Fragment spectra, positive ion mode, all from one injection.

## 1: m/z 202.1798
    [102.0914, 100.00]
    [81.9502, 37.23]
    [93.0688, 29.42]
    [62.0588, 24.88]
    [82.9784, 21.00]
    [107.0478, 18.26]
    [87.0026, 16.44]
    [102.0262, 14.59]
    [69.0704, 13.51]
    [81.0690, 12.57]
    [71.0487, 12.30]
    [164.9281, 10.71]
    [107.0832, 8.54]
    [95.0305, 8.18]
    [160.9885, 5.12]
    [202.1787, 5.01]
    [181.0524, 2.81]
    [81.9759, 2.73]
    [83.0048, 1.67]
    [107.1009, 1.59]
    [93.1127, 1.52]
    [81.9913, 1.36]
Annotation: Likely 4-Hydroxy-1-(2-hydroxyethyl)-2,2,6,6-tetramethylpiperidine, CC1(C)CC(O)CC(C)(C)N1CCO (C11H23NO2, [M+H]+). Retention 728 s.
Possible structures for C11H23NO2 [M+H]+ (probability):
4-Hydroxy-1-(2-hydroxyethyl)-2,2,6,6-tetramethylpiperidine, CC1(C)CC(O)CC(C)(C)N1CCO, p=0.72
other, p=0.28
Annotated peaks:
69.0704 C5H9+
71.0487 C4H7O+
81.0690 C6H9+
93.0688 C7H9+
102.0914 C5H12NO+
202.1787 C11H24NO2+ precursor

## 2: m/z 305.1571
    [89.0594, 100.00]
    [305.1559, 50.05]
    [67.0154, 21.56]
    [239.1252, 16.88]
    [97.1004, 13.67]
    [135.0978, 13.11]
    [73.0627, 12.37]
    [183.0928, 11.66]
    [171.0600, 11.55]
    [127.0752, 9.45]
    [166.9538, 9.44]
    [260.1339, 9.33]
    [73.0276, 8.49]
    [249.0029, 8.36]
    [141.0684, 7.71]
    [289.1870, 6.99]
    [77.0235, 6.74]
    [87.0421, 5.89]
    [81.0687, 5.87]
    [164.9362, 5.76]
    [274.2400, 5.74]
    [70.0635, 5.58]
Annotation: Tentatively Hexaethylene glycol, OCCOCCOCCOCCOCCOCCO or a related isomer (C12H26O7, [M+Na]+). A better scan would help confirm this. Retention 714 s.
Possible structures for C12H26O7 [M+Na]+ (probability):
Hexaethylene glycol, OCCOCCOCCOCCOCCOCCO, p=0.38
other, p=0.62
Annotated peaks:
67.0154 C2H4NaO+
73.0276 C3H5O2+
77.0235 C2H5O3+
89.0594 C4H9O2+
97.1004 C7H13+
127.0752 C7H11O2+
305.1559 C12H26NaO7+ precursor

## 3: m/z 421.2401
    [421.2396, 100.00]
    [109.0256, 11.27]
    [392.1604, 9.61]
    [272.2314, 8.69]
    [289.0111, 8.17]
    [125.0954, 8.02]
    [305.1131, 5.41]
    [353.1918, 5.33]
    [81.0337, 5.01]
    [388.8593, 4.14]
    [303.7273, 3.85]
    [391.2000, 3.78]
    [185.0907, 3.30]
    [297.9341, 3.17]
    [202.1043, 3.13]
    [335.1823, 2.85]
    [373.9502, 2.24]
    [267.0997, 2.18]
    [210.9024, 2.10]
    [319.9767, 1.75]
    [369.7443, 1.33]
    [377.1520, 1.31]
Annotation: Tentative composition C18H38NaO9+. Another ion of the same compound would help confirm this. Retention 712 s.

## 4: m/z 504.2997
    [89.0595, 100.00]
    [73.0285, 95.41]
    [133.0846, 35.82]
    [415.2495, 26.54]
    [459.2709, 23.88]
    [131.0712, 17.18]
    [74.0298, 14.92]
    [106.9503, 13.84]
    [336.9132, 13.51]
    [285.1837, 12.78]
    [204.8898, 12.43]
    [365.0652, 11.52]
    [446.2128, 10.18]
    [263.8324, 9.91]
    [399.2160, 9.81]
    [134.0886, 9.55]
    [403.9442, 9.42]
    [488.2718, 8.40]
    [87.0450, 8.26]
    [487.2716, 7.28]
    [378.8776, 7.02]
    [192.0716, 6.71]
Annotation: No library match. No formula scored well. Retention 719 s.

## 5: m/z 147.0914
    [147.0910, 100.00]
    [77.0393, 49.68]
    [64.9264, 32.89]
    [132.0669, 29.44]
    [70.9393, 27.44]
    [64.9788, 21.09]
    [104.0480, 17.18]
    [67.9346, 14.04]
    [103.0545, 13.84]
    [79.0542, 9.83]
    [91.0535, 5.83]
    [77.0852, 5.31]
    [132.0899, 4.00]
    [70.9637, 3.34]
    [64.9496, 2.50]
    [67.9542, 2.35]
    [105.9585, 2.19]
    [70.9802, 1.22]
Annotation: Ion C9H11N2+, likely [M+H]+ of C9H10N2; structure open. Retention 714 s.

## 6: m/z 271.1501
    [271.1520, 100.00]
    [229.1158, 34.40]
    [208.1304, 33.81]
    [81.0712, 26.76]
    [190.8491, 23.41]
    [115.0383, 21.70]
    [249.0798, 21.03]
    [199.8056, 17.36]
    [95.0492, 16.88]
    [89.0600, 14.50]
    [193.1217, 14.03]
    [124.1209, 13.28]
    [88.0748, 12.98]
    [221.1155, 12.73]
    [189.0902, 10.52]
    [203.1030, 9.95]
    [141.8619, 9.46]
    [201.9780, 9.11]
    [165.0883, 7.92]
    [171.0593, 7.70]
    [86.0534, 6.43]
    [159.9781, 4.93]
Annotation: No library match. No formula scored well. Retention 717 s.

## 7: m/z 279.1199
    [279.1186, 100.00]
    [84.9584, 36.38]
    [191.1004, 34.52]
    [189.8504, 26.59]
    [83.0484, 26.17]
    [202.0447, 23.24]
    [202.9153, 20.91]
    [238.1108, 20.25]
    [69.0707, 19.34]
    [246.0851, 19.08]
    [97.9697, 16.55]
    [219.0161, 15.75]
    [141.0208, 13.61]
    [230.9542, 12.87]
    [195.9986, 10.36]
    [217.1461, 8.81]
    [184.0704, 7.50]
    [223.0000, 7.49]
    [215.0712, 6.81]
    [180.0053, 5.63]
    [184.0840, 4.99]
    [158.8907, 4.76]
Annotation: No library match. No formula scored well. Retention 709 s.

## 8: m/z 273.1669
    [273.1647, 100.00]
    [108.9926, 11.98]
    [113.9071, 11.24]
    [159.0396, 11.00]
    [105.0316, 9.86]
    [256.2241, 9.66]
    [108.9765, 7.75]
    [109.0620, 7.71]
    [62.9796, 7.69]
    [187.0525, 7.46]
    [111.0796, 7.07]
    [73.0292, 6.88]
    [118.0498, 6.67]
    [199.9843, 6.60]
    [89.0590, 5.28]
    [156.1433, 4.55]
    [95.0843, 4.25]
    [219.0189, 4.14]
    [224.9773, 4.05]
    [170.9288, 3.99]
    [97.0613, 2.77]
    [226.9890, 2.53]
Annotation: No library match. No formula scored well. Retention 719 s.

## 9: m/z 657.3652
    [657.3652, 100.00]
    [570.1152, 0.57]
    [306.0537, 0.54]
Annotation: Composition C28H58NaO15+; not identified further. Another ion of the same compound would help confirm this. Retention 730 s.

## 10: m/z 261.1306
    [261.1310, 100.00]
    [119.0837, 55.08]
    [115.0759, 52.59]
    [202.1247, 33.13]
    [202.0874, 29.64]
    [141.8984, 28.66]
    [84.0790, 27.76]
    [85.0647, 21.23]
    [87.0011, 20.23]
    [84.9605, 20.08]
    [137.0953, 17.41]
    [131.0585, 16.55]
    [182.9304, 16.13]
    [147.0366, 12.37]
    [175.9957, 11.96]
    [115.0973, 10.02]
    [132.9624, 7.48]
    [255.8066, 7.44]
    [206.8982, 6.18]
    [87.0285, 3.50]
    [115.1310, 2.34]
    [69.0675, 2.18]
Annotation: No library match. No formula scored well. Retention 709 s.

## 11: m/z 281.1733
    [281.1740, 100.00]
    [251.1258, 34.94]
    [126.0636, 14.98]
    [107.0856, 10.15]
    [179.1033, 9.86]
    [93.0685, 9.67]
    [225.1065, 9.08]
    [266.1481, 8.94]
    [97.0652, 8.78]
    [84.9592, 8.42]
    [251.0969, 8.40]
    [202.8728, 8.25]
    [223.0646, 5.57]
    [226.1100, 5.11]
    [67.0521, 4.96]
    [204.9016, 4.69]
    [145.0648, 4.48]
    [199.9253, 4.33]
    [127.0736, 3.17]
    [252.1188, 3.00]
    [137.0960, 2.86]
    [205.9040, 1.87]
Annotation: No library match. No formula scored well. Retention 728 s.

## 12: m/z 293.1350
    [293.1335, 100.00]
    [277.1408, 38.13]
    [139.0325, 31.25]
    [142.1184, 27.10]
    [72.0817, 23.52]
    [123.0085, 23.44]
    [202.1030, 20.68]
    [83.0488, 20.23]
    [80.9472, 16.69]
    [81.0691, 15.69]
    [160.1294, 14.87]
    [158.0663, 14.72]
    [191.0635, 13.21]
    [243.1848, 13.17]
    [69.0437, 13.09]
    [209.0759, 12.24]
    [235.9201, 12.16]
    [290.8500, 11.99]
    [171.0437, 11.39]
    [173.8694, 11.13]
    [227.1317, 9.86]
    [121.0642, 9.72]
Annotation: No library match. No formula scored well. Retention 722 s.

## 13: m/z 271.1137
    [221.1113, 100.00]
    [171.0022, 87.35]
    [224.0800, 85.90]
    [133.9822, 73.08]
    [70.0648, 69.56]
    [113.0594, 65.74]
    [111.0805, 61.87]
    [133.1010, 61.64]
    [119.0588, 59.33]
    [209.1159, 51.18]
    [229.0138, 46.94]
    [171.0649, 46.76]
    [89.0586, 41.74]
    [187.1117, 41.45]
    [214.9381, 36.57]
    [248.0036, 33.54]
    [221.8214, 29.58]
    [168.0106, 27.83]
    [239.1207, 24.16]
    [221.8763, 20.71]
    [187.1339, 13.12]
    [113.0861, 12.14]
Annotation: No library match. No formula scored well. Retention 712 s.

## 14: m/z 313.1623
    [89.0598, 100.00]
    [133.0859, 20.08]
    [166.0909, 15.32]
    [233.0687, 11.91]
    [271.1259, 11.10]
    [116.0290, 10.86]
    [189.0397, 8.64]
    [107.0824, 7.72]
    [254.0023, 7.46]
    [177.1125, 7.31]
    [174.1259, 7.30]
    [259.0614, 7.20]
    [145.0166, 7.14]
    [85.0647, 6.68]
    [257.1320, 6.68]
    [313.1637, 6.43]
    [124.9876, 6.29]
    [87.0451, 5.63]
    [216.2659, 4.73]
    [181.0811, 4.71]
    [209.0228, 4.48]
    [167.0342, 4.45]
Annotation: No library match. No formula scored well. Retention 725 s.

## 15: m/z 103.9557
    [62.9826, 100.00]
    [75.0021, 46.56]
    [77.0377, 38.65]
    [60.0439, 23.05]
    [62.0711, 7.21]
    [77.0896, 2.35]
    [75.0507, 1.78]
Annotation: Reads as inorganic or metal-containing ion. A better scan would help confirm this. Retention 723 s.

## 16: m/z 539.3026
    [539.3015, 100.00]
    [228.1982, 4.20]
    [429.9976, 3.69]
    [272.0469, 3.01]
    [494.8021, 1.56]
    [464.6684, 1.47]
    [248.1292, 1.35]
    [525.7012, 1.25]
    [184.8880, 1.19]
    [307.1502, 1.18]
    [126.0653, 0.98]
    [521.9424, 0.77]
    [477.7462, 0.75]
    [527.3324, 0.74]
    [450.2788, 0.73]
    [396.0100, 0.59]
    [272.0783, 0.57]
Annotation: Composition C23H48NaO12+; not identified further. Another ion of the same compound would help confirm this. Retention 722 s.

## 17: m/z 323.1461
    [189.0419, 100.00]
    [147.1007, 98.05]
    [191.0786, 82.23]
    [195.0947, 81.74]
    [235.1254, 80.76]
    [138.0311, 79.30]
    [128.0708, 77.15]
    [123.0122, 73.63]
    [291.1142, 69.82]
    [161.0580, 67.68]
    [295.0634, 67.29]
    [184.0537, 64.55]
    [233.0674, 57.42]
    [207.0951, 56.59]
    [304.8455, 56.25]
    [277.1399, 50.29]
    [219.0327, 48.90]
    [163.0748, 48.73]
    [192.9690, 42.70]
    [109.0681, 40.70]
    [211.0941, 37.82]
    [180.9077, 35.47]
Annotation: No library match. No formula scored well. Precursor loses CH2O2 to 277.1399. Retention 722 s.

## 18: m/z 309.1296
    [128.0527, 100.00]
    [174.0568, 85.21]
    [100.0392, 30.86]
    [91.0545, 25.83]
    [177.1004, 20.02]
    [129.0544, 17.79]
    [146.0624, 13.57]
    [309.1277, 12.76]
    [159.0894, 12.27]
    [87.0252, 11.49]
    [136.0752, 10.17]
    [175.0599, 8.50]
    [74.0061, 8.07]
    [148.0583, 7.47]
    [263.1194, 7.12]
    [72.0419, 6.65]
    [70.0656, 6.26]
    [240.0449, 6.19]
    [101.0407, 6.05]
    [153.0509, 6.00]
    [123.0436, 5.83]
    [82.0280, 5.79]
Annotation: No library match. No formula scored well. Retention 727 s.

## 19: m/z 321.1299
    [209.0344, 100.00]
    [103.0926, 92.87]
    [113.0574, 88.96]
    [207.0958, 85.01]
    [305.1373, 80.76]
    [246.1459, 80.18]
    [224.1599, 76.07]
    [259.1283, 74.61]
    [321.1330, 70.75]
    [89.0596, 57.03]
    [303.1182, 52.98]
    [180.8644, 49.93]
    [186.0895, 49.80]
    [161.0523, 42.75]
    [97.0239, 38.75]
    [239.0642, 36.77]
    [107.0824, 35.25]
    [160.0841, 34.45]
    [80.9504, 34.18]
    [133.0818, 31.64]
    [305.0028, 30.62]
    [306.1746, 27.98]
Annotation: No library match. No formula scored well. Precursor loses H2O to 303.1182. Retention 725 s.

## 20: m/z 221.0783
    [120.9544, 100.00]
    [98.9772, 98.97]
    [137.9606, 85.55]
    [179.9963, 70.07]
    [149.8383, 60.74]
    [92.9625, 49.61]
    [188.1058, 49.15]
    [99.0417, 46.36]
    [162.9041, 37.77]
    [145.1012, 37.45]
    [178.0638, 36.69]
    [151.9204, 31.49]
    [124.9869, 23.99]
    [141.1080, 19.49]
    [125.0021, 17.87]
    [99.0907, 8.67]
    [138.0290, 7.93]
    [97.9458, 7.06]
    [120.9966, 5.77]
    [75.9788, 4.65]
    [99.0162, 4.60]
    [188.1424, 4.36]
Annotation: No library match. No formula scored well. Retention 711 s.

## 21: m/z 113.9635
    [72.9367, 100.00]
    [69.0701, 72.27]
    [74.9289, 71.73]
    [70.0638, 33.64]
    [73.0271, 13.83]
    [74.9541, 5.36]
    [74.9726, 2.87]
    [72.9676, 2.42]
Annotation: Reads as inorganic or metal-containing ion. A better scan would help confirm this. Retention 728 s.

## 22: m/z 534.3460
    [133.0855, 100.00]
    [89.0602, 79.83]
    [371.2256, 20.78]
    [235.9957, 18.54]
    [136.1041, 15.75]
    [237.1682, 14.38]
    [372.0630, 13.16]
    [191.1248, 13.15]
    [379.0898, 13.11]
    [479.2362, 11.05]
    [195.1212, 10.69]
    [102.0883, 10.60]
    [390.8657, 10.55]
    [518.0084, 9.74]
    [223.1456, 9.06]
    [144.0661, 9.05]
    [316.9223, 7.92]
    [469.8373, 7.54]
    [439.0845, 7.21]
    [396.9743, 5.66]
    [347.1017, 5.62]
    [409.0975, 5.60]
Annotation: Tentative composition C27H52NO7S+. Retention 725 s.
Annotated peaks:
144.0661 C6H10NO3+
371.2256 C20H35O4S+

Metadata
Source: Homo sapiens
Instrument: 6540 Q-TOF LC/MS
Material: MAIT cells (CD161+ TCR Va7.2+), intracellular extract
Time: 16 h
Treatment: IL-12/IL-18 cytokines
Study: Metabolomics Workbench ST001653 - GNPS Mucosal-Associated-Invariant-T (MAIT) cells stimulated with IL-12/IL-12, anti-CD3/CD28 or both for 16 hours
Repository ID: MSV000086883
